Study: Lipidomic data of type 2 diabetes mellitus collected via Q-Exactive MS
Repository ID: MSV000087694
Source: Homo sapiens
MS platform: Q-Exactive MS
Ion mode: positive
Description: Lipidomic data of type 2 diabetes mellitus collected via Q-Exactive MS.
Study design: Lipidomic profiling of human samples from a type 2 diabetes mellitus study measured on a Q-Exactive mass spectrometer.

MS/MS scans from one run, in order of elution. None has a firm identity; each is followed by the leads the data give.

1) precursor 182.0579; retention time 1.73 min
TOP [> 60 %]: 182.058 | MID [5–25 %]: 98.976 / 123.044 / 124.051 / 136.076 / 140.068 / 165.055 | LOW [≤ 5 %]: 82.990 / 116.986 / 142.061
Ion formula probably C7H13KNO2+. This ion alone may not settle the call.

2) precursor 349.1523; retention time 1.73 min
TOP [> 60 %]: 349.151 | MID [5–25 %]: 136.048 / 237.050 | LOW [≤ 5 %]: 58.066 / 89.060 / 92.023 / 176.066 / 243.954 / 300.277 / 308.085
The ion is C19H22N2NaO3+. This ion alone may not settle the call.

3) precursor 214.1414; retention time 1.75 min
TOP [> 60 %]: 214.141 [C9H21NNaO3+ (precursor)] | MID [5–25 %]: 58.066 [C3H8N+ (loss of C6H13NaO3)] / 142.086 / 168.077 | LOW [≤ 5 %]: 83.061 / 97.005 / 110.072 / 123.117 [C9H15+ (loss of H6NNaO3)] / 136.051 / 140.143 [C9H18N+ (loss of H3NaO3)]
Tentatively Triisopropanolamine, CC(O)CN(CC(C)O)CC(C)O (C9H21NO3, [M+Na]+).
Structure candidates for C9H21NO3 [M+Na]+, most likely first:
- Triisopropanolamine, CC(O)CN(CC(C)O)CC(C)O 62%
- something else 38%

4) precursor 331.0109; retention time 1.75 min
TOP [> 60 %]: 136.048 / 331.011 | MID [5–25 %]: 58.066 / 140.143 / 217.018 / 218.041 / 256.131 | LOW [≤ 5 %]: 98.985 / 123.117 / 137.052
The ion is C7H18KO8P2+. This ion alone may not settle the call.

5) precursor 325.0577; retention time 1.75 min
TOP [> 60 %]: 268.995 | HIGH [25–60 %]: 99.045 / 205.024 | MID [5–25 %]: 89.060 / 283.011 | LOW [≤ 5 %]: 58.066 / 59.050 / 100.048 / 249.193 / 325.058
Mass differences fit C3H6 to 283.011, C4H8 to 268.995. By mass alone: 99.045 C5H7O2+, 89.060 C4H9O2+.

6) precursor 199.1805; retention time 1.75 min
TOP [> 60 %]: 199.180 [C11H23N2O+ (precursor)] | HIGH [25–60 %]: 58.066 [C3H8N+ (loss of C8H15NO)] / 74.097 [C4H12N+ (loss of C7H11NO)] / 98.976 / 123.117 [C9H15+ (loss of C2H8N2O)] / 126.091 [C7H12NO+ (loss of C4H11N)] | MID [5–25 %]: 84.081 [C5H10N+ (loss of C6H13NO)] / 116.986 / 159.028 / 182.154 [C11H20NO+ (loss of NH3)]
Ion C11H23N2O+, likely [M+H]+ of C11H22N2O; structure open.
Structure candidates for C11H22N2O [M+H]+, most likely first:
- N-(2,2,6,6-tetramethylpiperidin-4-yl)acetamide, CC(=O)NC1CC(C)(C)NC(C)(C)C1 41%
- something else 59%

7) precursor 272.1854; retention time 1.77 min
TOP [> 60 %]: 58.066 [C3H8N+] / 272.185 [C14H26NO4+ (precursor)] | HIGH [25–60 %]: 85.029 [C4H5O2+ (loss of C10H21NO2)] / 226.082 | MID [5–25 %]: 81.070 [C6H9+ (loss of C8H17NO4)] / 123.117 [C9H15+ (loss of C5H11NO4)] / 128.071 [C6H10NO2+ (loss of C8H16O2)] / 136.048 / 140.143 [C9H18N+ (loss of C5H8O4)] / 194.056
Ion C14H26NO4+, likely [M+H]+ of C14H25NO4; structure open. Likely class: Fatty Acyls.
Structure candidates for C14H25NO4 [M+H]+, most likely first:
- CC1(C)CC(OC(=O)CCCC(=O)O)CC(C)(C)N1 44%
- COC(=O)CCC(=O)OC1CC(C)(C)NC(C)(C)C1 16%
- CC(CC(=O)OC1CC(C)(C)NC(C)(C)C1)C(=O)O 6%
- something else 34%

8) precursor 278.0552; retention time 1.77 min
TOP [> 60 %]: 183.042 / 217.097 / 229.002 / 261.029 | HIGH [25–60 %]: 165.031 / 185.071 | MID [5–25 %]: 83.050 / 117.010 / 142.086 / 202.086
Ion formula probably C6H18NO7P2+.
